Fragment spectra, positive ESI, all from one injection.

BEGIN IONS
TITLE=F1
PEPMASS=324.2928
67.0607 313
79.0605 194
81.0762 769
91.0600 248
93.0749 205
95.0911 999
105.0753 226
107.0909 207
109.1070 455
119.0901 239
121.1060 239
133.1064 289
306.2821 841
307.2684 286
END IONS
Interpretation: Composition C20H38NO2+; not identified further. A better scan would help confirm this. Much of the strong signal is not assigned to this ion. Observed at 7.3 min.

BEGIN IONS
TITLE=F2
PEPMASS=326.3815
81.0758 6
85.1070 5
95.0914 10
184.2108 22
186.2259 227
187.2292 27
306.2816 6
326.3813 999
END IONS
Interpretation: Tentative composition C22H48N+. A better scan would help confirm this. Observed at 7.4 min.

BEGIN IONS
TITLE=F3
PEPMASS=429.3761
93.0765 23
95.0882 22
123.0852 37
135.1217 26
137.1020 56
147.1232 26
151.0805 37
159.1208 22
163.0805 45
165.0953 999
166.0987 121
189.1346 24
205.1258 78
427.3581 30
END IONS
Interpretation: Composition C29H49O2+; not identified further. A better scan would help confirm this. Much of the strong signal is not assigned to this ion. Observed at 7.5 min.

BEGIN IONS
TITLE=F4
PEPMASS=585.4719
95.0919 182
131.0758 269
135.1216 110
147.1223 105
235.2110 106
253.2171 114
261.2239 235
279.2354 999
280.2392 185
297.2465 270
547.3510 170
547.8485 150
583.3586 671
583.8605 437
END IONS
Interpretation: Tentative composition C34H65O7+. A better scan would help confirm this. Much of the strong signal is not assigned to this ion. Observed at 7.5 min.

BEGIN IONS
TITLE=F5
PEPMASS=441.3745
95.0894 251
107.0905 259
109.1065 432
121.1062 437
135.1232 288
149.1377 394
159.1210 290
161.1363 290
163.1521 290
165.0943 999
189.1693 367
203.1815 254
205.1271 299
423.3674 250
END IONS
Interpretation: Composition C30H49O2+; not identified further. A better scan would help confirm this. Much of the strong signal is not assigned to this ion. Observed at 7.6 min.

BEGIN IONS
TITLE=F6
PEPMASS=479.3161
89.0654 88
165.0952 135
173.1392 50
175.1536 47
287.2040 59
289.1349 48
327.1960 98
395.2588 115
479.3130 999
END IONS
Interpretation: Tentative composition C29H44NaO4+. A better scan would help confirm this. Observed at 7.7 min.

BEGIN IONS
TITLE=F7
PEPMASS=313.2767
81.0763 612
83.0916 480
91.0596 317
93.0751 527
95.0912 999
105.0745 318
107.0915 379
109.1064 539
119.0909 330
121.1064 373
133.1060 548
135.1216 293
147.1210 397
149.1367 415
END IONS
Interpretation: Tentative composition C19H37O3+. A better scan would help confirm this. Much of the strong signal is not assigned to this ion. Observed at 7.7 min.

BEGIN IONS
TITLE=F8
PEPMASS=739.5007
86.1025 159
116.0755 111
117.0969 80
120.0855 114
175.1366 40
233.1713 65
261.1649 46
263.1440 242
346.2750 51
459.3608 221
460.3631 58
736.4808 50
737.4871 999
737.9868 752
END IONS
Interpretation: Tentative composition C42H67N4O7+. A better scan would help confirm this. Observed at 7.9 min.

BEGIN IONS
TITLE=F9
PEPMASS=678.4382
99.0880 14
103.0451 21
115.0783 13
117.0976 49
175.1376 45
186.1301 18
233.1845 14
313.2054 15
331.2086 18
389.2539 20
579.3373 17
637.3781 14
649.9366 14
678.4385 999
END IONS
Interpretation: Formula: undetermined. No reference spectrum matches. Observed at 7.9 min.

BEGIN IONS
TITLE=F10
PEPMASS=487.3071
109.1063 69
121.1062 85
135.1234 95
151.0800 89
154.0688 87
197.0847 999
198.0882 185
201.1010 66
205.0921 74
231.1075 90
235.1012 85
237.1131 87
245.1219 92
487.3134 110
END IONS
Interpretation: Tentative composition C29H43O6+. Much of the strong signal is not assigned to this ion. Observed at 8.0 min.

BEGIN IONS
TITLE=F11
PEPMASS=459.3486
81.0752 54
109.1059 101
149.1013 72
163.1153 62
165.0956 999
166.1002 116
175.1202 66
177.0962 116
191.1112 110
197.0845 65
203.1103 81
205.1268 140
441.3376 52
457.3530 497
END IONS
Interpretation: Composition C29H47O4+; not identified further. A better scan would help confirm this. Much of the strong signal is not assigned to this ion. Observed at 8.1 min.

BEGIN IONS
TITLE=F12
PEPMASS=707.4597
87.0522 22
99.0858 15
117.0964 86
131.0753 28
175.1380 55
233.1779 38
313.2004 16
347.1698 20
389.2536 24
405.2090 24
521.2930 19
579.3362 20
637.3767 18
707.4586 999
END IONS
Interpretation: Tentative composition C34H68NaO13+. A better scan would help confirm this. Observed at 8.1 min.

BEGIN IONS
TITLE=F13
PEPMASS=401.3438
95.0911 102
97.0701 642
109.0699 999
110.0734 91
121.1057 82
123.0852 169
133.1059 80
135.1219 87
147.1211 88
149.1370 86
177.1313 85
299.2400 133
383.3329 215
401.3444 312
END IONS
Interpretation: Likely formula C27H44O2 ([M+H]+, ion C27H45O2+). Much of the strong signal is not assigned to this ion. Observed at 8.2 min.

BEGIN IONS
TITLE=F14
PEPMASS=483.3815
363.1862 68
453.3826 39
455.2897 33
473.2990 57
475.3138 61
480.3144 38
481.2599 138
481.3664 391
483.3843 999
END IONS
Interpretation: Tentative composition C30H52NaO3+. A better scan would help confirm this. Observed at 8.2 min.

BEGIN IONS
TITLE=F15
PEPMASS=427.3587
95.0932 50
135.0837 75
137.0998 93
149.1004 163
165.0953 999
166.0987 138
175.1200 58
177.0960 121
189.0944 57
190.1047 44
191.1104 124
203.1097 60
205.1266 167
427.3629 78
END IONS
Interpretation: Composition C29H47O2+; not identified further. A better scan would help confirm this. Much of the strong signal is not assigned to this ion. Observed at 8.3 min.

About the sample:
Organism or sample type: Mus musculus
Instrument: impact
Material: feces
Extract: 50% methanol
Time: day 49 post-infection
Method: LC-MS C18 positive ESI, maXis Impact
Health: healthy
Latitude and longitude as deposited: 32.84 N, 117.26 W
Treatment: uninfected control
Infection phase: post
Tags: Chagas, fecal, Trypanosoma cruzi
Accession: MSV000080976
